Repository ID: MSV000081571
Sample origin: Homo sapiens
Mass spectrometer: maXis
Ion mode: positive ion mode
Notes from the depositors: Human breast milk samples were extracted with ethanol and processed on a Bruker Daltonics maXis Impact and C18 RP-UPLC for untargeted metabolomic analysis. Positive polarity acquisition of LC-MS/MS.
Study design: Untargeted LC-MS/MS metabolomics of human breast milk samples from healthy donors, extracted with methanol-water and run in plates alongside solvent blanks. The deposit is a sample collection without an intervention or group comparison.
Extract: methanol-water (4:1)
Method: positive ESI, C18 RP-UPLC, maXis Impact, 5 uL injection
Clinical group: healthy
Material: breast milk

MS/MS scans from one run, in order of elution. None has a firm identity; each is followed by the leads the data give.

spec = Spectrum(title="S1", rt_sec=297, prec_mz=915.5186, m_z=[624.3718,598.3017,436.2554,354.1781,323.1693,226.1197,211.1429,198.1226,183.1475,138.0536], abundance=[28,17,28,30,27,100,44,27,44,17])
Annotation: Unknown.

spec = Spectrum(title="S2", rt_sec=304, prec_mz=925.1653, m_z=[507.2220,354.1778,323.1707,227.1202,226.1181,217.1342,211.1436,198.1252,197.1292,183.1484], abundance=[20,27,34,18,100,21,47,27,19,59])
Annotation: Not annotated.

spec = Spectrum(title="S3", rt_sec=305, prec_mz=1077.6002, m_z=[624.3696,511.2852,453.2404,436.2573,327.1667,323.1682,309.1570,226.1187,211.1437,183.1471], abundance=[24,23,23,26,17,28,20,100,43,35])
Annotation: Ion formula probably C54H81N10O13+. Another ion of the same compound would help confirm this. Estimated probability 0.65.
Peak formulas, by exact mass: 211.1437: C11H19N2O2+ | 226.1187: C10H16N3O3+

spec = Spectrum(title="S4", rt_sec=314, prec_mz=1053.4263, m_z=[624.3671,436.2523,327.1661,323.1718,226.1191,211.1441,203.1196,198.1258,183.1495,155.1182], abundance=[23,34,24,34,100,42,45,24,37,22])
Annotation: Fragments with one fitting formula: 155.1182 C8H15N2O+.

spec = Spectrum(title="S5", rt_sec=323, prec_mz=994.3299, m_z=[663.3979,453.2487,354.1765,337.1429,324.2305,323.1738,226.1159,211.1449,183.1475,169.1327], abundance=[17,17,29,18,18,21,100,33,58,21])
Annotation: Unknown.

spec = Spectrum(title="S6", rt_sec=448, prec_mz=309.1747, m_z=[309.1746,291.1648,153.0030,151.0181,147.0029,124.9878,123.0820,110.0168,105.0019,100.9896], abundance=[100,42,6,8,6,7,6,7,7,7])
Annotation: Neutral losses: H2O to 291.1648.
